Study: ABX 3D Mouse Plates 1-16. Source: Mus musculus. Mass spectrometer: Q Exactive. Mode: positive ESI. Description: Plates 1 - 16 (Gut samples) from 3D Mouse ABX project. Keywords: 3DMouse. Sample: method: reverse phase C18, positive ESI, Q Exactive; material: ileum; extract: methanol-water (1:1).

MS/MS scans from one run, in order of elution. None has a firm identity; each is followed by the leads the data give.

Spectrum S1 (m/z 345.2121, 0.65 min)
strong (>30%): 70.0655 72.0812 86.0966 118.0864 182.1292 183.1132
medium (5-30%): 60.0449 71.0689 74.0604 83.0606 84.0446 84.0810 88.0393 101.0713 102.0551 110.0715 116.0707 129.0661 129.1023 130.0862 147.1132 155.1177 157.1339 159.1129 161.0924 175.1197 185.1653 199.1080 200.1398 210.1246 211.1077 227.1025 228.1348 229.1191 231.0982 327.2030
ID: C15H29N4O5+; most likely C15H28N4O5 as [M+H]+. No structure assigned. This scan alone may not settle the call. Confidence 0.88.
Assigned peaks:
- m/z 327.2030 C15H27N4O4+
- m/z 231.0982 C9H15N2O5+
- m/z 229.1191 C10H17N2O4+
- m/z 228.1348 C10H18N3O3+
- m/z 227.1025 C10H15N2O4+
- m/z 211.1077 C10H15N2O3+
- m/z 210.1246 C10H16N3O2+
- m/z 200.1398 C9H18N3O2+
- m/z 199.1080 C9H15N2O3+
- m/z 185.1653 C10H21N2O+
- m/z 183.1132 C9H15N2O2+
- m/z 182.1292 C9H16N3O+
- m/z 175.1197 C6H15N4O2+
- m/z 161.0924 C6H13N2O3+
- m/z 159.1129 C7H15N2O2+
- m/z 157.1339 C8H17N2O+
- m/z 155.1177 C8H15N2O+
- m/z 147.1132 C6H15N2O2+
- m/z 130.0862 C6H12NO2+
- m/z 129.0661 C5H9N2O2+
- m/z 118.0864 C5H12NO2+
- m/z 116.0707 C5H10NO2+
- m/z 110.0715 C5H8N3+
- m/z 102.0551 C4H8NO2+
- m/z 101.0713 C4H9N2O+
- m/z 88.0393 C3H6NO2+
- m/z 86.0966 C5H12N+
- m/z 84.0810 C5H10N+
- m/z 84.0446 C4H6NO+
- m/z 83.0606 C4H7N2+
- m/z 74.0604 C3H8NO+
- m/z 72.0812 C4H10N+
- m/z 70.0655 C4H8N+
- m/z 60.0449 C2H6NO+

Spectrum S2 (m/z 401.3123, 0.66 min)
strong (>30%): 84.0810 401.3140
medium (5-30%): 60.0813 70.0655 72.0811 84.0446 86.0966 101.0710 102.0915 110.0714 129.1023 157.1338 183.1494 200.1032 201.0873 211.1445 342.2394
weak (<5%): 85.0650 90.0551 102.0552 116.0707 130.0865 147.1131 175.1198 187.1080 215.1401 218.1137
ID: Tentative composition C20H41N4O4+. Confidence 0.74.
Assigned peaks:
- m/z 401.3140 precursor
- m/z 342.2394 C17H32N3O4+
- m/z 218.1137 C8H16N3O4+
- m/z 211.1445 C11H19N2O2+
- m/z 201.0873 C8H13N2O4+
- m/z 200.1032 C8H14N3O3+
- m/z 183.1494 C10H19N2O+
- m/z 175.1198 C6H15N4O2+
- m/z 157.1338 C8H17N2O+
- m/z 110.0714 C5H8N3+
- m/z 102.0915 C5H12NO+
- m/z 101.0710 C4H9N2O+
- m/z 86.0966 C5H12N+
- m/z 85.0650 C5H9O+
- m/z 84.0810 C5H10N+
- m/z 84.0446 C4H6NO+
- m/z 72.0811 C4H10N+
- m/z 70.0655 C4H8N+
- m/z 60.0813 C3H10N+

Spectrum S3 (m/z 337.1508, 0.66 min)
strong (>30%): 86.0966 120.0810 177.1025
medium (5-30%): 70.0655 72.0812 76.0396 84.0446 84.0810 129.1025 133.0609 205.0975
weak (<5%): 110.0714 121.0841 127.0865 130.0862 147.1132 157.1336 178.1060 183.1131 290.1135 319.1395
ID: Tentatively NCC(=O)NC(Cc1ccccc1)C(=O)NCC(=O)NCC(=O)O or a related isomer (C15H20N4O5, [M+H]+). Likely class: Polypeptides. Confidence 0.52.
Candidates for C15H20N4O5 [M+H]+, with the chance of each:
- NCC(=O)NC(Cc1ccccc1)C(=O)NCC(=O)NCC(=O)O (0.52)
- not listed (0.48)
Assigned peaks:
- m/z 205.0975 C11H13N2O2+
- m/z 177.1025 C10H13N2O+
- m/z 133.0609 C4H9N2O3+
- m/z 130.0862 C6H12NO2+
- m/z 120.0810 C8H10N+
- m/z 110.0714 C5H8N3+
- m/z 86.0966 C5H12N+
- m/z 84.0810 C5H10N+
- m/z 84.0446 C4H6NO+
- m/z 76.0396 C2H6NO2+
- m/z 72.0812 C4H10N+
- m/z 70.0655 C4H8N+

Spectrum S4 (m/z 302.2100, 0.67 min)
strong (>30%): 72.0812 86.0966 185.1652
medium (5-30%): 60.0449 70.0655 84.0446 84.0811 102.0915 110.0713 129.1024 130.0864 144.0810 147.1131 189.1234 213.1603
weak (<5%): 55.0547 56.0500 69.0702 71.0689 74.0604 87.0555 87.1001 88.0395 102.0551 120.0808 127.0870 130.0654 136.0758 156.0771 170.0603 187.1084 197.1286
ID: By mass alone: 144.0810 C10H10N+, 130.0864 C6H12NO2+, 110.0713 C5H8N3+, 102.0915 C5H12NO+, 86.0966 C5H12N+, 84.0811 C5H10N+, 84.0446 C4H6NO+, 72.0812 C4H10N+, 70.0655 C4H8N+, 60.0449 C2H6NO+.

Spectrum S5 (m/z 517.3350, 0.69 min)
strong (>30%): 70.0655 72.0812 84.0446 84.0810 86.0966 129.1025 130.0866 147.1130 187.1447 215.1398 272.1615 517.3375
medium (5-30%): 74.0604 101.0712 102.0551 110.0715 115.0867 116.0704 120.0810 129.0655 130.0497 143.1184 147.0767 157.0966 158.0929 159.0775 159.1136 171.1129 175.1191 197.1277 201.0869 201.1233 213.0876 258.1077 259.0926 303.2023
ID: Tentative composition C23H45N6O7+. Confidence 0.67.
Assigned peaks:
- m/z 517.3375 precursor
- m/z 303.2023 C13H27N4O4+
- m/z 272.1615 C12H22N3O4+
- m/z 259.0926 C10H15N2O6+
- m/z 215.1398 C10H19N2O3+
- m/z 213.0876 C9H13N2O4+
- m/z 201.1233 C9H17N2O3+
- m/z 201.0869 C8H13N2O4+
- m/z 187.1447 C9H19N2O2+
- m/z 175.1191 C6H15N4O2+
- m/z 171.1129 C8H15N2O2+
- m/z 159.1136 C7H15N2O2+
- m/z 159.0775 C6H11N2O3+
- m/z 158.0929 C6H12N3O2+
- m/z 157.0966 C7H13N2O2+
- m/z 147.1130 C6H15N2O2+
- m/z 147.0767 C5H11N2O3+
- m/z 143.1184 C7H15N2O+
- m/z 130.0866 C6H12NO2+
- m/z 130.0497 C5H8NO3+
- m/z 129.0655 C5H9N2O2+
- m/z 120.0810 C8H10N+
- m/z 116.0704 C5H10NO2+
- m/z 115.0867 C5H11N2O+
- m/z 110.0715 C5H8N3+
- m/z 102.0551 C4H8NO2+
- m/z 101.0712 C4H9N2O+
- m/z 86.0966 C5H12N+
- m/z 84.0810 C5H10N+
- m/z 84.0446 C4H6NO+
- m/z 74.0604 C3H8NO+
- m/z 72.0812 C4H10N+
- m/z 70.0655 C4H8N+

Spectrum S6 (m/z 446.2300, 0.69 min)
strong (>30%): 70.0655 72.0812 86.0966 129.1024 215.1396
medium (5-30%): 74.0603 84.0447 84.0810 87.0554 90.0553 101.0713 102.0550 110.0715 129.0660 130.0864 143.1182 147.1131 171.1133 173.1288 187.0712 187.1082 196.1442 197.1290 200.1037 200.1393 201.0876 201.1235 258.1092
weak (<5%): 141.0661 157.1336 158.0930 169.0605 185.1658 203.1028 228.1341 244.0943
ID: By mass alone: 173.1288 C8H17N2O2+, 171.1133 C8H15N2O2+, 147.1131 C6H15N2O2+, 143.1182 C7H15N2O+, 130.0864 C6H12NO2+, 129.0660 C5H9N2O2+, 110.0715 C5H8N3+, 102.0550 C4H8NO2+, 101.0713 C4H9N2O+, 90.0553 C3H8NO2+, 87.0554 C3H7N2O+, 86.0966 C5H12N+, 84.0810 C5H10N+, 84.0447 C4H6NO+, 74.0603 C3H8NO+, 72.0812 C4H10N+, 70.0655 C4H8N+.

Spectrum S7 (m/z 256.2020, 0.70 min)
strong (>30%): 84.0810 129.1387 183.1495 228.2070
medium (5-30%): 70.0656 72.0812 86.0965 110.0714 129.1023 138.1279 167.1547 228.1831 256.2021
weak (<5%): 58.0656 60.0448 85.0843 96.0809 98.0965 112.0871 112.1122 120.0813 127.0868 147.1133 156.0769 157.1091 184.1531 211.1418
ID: Tentative composition C13H26N3O2+. Confidence 0.71.
Assigned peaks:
- m/z 256.2021 precursor
- m/z 228.2070 C12H26N3O+
- m/z 183.1495 C10H19N2O+
- m/z 167.1547 C10H19N2+
- m/z 138.1279 C9H16N+
- m/z 129.1387 C7H17N2+
- m/z 110.0714 C5H8N3+
- m/z 86.0965 C5H12N+
- m/z 84.0810 C5H10N+
- m/z 72.0812 C4H10N+
- m/z 70.0656 C4H8N+
- m/z 58.0656 C3H8N+

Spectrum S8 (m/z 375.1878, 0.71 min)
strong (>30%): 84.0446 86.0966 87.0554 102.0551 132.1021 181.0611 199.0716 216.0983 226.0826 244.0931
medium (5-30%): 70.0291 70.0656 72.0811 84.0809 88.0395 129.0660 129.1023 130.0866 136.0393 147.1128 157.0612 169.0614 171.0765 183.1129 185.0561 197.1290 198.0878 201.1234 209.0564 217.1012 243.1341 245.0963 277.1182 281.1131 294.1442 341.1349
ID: Tentatively Asn-Glu-Ile, CCC(C)C(NC(=O)C(CCC(=O)O)NC(=O)C(N)CC(N)=O)C(=O)O or a related isomer (C15H26N4O7, [M+H]+). Confidence 0.52.
Candidates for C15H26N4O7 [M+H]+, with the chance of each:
- Asn-Glu-Ile, CCC(C)C(NC(=O)C(CCC(=O)O)NC(=O)C(N)CC(N)=O)C(=O)O (0.34)
- Asn-Glu-Leu, CC(C)CC(NC(=O)C(CCC(=O)O)NC(=O)C(N)CC(N)=O)C(=O)O (0.03)
- not listed (0.63)
Assigned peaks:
- m/z 294.1442 C14H20N3O4+
- m/z 281.1131 C13H17N2O5+
- m/z 277.1182 C14H17N2O4+
- m/z 244.0931 C9H14N3O5+
- m/z 243.1341 C11H19N2O4+
- m/z 226.0826 C9H12N3O4+
- m/z 216.0983 C8H14N3O4+
- m/z 201.1234 C9H17N2O3+
- m/z 199.0716 C8H11N2O4+
- m/z 198.0878 C8H12N3O3+
- m/z 197.1290 C10H17N2O2+
- m/z 185.0561 C7H9N2O4+
- m/z 183.1129 C9H15N2O2+
- m/z 181.0611 C8H9N2O3+
- m/z 171.0765 C7H11N2O3+
- m/z 169.0614 C7H9N2O3+
- m/z 157.0612 C6H9N2O3+
- m/z 147.1128 C6H15N2O2+
- m/z 136.0393 C7H6NO2+
- m/z 132.1021 C6H14NO2+
- m/z 130.0866 C6H12NO2+
- m/z 129.0660 C5H9N2O2+
- m/z 102.0551 C4H8NO2+
- m/z 88.0395 C3H6NO2+
- m/z 87.0554 C3H7N2O+
- m/z 86.0966 C5H12N+
- m/z 84.0809 C5H10N+
- m/z 84.0446 C4H6NO+
- m/z 72.0811 C4H10N+
- m/z 70.0656 C4H8N+
- m/z 70.0291 C3H4NO+

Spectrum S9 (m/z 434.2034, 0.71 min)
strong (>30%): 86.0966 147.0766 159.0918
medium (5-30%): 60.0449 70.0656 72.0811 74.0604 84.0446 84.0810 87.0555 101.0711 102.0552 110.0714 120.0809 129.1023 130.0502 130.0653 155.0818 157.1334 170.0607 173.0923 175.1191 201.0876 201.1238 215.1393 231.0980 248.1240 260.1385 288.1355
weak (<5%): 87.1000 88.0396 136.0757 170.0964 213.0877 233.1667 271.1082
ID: Likely CC(O)C(NC(=O)C(N)Cc1c[nH]c2ccccc12)C(=O)NC(CCC(N)=O)C(=O)O or a close isomer (C20H27N5O6, [M+H]+). Likely class: Polypeptides. Confidence 0.73.
Candidates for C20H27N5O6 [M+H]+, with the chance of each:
- CC(O)C(NC(=O)C(N)Cc1c[nH]c2ccccc12)C(=O)NC(CCC(N)=O)C(=O)O (0.73)
- not listed (0.27)
Assigned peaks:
- m/z 288.1355 C15H18N3O3+
- m/z 248.1240 C9H18N3O5+
- m/z 231.0980 C9H15N2O5+
- m/z 215.1393 C10H19N2O3+
- m/z 213.0877 C9H13N2O4+
- m/z 201.1238 C9H17N2O3+
- m/z 201.0876 C8H13N2O4+
- m/z 175.1191 C6H15N4O2+
- m/z 173.0923 C7H13N2O3+
- m/z 170.0964 C12H12N+
- m/z 170.0607 C11H8NO+
- m/z 159.0918 C10H11N2+
- m/z 157.1334 C8H17N2O+
- m/z 155.0818 C7H11N2O2+
- m/z 147.0766 C5H11N2O3+
- m/z 130.0653 C9H8N+
- m/z 130.0502 C5H8NO3+
- m/z 120.0809 C8H10N+
- m/z 110.0714 C5H8N3+
- m/z 102.0552 C4H8NO2+
- m/z 101.0711 C4H9N2O+
- m/z 88.0396 C3H6NO2+
- m/z 87.0555 C3H7N2O+
- m/z 86.0966 C5H12N+
- m/z 84.0810 C5H10N+
- m/z 84.0446 C4H6NO+
- m/z 74.0604 C3H8NO+
- m/z 72.0811 C4H10N+
- m/z 70.0656 C4H8N+
- m/z 60.0449 C2H6NO+

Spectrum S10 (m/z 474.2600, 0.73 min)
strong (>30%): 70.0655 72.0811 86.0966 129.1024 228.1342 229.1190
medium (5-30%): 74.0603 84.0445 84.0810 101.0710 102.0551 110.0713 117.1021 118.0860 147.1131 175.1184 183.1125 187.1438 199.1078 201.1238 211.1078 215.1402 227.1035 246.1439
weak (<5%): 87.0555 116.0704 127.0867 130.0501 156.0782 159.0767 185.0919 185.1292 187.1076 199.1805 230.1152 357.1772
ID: Ranked ion formulas (unconfirmed): C25H36N3O6+, score 0.45. By mass alone: 147.1131 C6H15N2O2+, 118.0860 C5H12NO2+, 117.1021 C5H13N2O+, 110.0713 C5H8N3+, 102.0551 C4H8NO2+, 101.0710 C4H9N2O+, 86.0966 C5H12N+, 84.0810 C5H10N+, 84.0445 C4H6NO+, 74.0603 C3H8NO+, 72.0811 C4H10N+, 70.0655 C4H8N+.

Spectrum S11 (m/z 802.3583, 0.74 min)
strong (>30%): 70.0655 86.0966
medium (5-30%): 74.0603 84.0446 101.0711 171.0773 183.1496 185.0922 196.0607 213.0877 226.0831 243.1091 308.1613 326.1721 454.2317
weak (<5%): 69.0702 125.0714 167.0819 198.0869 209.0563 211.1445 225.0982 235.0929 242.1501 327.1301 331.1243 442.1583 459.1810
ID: C32H52N9O15+; most likely C32H51N9O15 as [M+H]+. No structure assigned. Confidence 0.76.
Candidates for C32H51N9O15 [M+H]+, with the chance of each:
- CCC(C)C(NC(=O)C1CCCN1C(=O)C(N)CC(=O)O)C(=O)NC(CCC(N)=O)C(=O)NC(CC(N)=O)C(=O)NC(C(=O)NC(CC(=O)O)C(=O)O)C(C)O (in silico) (0.17)
- not listed (0.83)
Assigned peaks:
- m/z 243.1091 C9H15N4O4+
- m/z 196.0607 C9H10NO4+
- m/z 185.0922 C8H13N2O3+
- m/z 183.1496 C10H19N2O+
- m/z 171.0773 C7H11N2O3+
- m/z 101.0711 C4H9N2O+
- m/z 86.0966 C5H12N+
- m/z 84.0446 C4H6NO+
- m/z 74.0603 C3H8NO+
- m/z 70.0655 C4H8N+

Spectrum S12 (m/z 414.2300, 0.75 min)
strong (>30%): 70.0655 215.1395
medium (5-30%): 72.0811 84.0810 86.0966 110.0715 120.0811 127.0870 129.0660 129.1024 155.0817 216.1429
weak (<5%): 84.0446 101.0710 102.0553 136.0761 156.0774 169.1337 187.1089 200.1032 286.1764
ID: By mass alone: 155.0817 C7H11N2O2+, 129.0660 C5H9N2O2+, 127.0870 C6H11N2O+, 120.0811 C8H10N+, 110.0715 C5H8N3+, 86.0966 C5H12N+, 84.0810 C5H10N+, 72.0811 C4H10N+, 70.0655 C4H8N+.

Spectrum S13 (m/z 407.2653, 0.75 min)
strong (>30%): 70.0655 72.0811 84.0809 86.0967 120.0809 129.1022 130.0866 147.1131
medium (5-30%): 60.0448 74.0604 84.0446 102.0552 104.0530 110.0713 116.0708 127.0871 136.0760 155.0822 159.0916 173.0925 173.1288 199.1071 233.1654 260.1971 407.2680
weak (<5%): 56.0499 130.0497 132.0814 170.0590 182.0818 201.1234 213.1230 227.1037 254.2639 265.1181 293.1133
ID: Tentatively FIK, CCC(C)C(NC(=O)C(N)Cc1ccccc1)C(=O)NC(CCCCN)C(=O)O or a related isomer (C21H34N4O4, [M+H]+). Likely class: Polypeptides. Confidence 0.53.
Candidates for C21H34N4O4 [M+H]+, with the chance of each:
- phenylalanylleucyllysine, CC(C)CC(NC(=O)C(N)Cc1ccccc1)C(=O)NC(CCCCN)C(=O)O (0.19)
- FIK, CCC(C)C(NC(=O)C(N)Cc1ccccc1)C(=O)NC(CCCCN)C(=O)O (0.13)
- leucylphenylalanyllysine, CC(C)CC(N)C(=O)NC(Cc1ccccc1)C(=O)NC(CCCCN)C(=O)O (0.03)
- not listed (0.65)
Assigned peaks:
- m/z 407.2680 precursor
- m/z 260.1971 C12H26N3O3+
- m/z 233.1654 C14H21N2O+
- m/z 227.1037 C10H15N2O4+
- m/z 201.1234 C9H17N2O3+
- m/z 199.1071 C9H15N2O3+
- m/z 173.1288 C8H17N2O2+
- m/z 173.0925 C7H13N2O3+
- m/z 159.0916 C10H11N2+
- m/z 155.0822 C7H11N2O2+
- m/z 147.1131 C6H15N2O2+
- m/z 136.0760 C8H10NO+
- m/z 130.0866 C6H12NO2+
- m/z 130.0497 C5H8NO3+
- m/z 127.0871 C6H11N2O+
- m/z 120.0809 C8H10N+
- m/z 116.0708 C5H10NO2+
- m/z 110.0713 C5H8N3+
- m/z 102.0552 C4H8NO2+
- m/z 86.0967 C5H12N+
- m/z 84.0809 C5H10N+
- m/z 84.0446 C4H6NO+
- m/z 74.0604 C3H8NO+
- m/z 72.0811 C4H10N+
- m/z 70.0655 C4H8N+
- m/z 60.0448 C2H6NO+

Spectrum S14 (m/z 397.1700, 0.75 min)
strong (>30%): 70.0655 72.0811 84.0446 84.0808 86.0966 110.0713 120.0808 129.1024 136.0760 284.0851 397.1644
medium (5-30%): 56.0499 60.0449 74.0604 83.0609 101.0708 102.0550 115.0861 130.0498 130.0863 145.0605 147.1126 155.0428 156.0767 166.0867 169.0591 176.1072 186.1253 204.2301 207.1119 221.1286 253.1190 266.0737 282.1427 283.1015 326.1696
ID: Ranked ion formulas (unconfirmed): C21H25N4O2S+, score 0.12. By mass alone: 156.0767 C6H10N3O2+, 147.1126 C6H15N2O2+, 145.0605 C5H9N2O3+, 136.0760 C8H10NO+, 130.0863 C6H12NO2+, 130.0498 C5H8NO3+, 120.0808 C8H10N+, 115.0861 C5H11N2O+, 110.0713 C5H8N3+, 102.0550 C4H8NO2+, 101.0708 C4H9N2O+, 86.0966 C5H12N+, 84.0808 C5H10N+, 84.0446 C4H6NO+, 83.0609 C4H7N2+, 74.0604 C3H8NO+, 72.0811 C4H10N+, 70.0655 C4H8N+, 60.0449 C2H6NO+, 56.0499 C3H6N+.

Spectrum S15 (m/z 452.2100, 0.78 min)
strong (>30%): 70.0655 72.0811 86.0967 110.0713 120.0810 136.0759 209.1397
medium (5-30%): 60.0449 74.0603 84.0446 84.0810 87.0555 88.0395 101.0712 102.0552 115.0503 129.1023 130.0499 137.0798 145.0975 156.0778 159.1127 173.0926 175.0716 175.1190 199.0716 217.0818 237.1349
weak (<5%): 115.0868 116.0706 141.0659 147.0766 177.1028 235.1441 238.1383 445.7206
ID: By mass alone: 173.0926 C7H13N2O3+, 145.0975 C6H13N2O2+, 136.0759 C8H10NO+, 130.0499 C5H8NO3+, 120.0810 C8H10N+, 115.0503 C4H7N2O2+, 110.0713 C5H8N3+, 102.0552 C4H8NO2+, 101.0712 C4H9N2O+, 88.0395 C3H6NO2+, 87.0555 C3H7N2O+, 86.0967 C5H12N+, 84.0810 C5H10N+, 84.0446 C4H6NO+, 74.0603 C3H8NO+, 72.0811 C4H10N+, 70.0655 C4H8N+, 60.0449 C2H6NO+.

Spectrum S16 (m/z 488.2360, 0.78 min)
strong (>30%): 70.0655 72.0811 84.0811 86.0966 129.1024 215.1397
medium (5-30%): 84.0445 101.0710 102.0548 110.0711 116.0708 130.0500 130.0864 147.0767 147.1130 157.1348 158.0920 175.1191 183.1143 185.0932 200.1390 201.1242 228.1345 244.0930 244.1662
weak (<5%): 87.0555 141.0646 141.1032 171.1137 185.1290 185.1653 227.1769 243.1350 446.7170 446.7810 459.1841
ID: C20H34N5O9+; most likely C20H33N5O9 as [M+H]+. No structure assigned. Confidence 0.74.
Assigned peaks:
- m/z 244.1662 C11H22N3O3+
- m/z 244.0930 C9H14N3O5+
- m/z 243.1350 C11H19N2O4+
- m/z 228.1345 C10H18N3O3+
- m/z 215.1397 C10H19N2O3+
- m/z 201.1242 C9H17N2O3+
- m/z 200.1390 C9H18N3O2+
- m/z 185.1290 C9H17N2O2+
- m/z 185.0932 C8H13N2O3+
- m/z 175.1191 C6H15N4O2+
- m/z 158.0920 C6H12N3O2+
- m/z 157.1348 C8H17N2O+
- m/z 147.1130 C6H15N2O2+
- m/z 147.0767 C5H11N2O3+
- m/z 130.0864 C6H12NO2+
- m/z 130.0500 C5H8NO3+
- m/z 116.0708 C5H10NO2+
- m/z 110.0711 C5H8N3+
- m/z 102.0548 C4H8NO2+
- m/z 101.0710 C4H9N2O+
- m/z 87.0555 C3H7N2O+
- m/z 86.0966 C5H12N+
- m/z 84.0811 C5H10N+
- m/z 84.0445 C4H6NO+
- m/z 72.0811 C4H10N+
- m/z 70.0655 C4H8N+
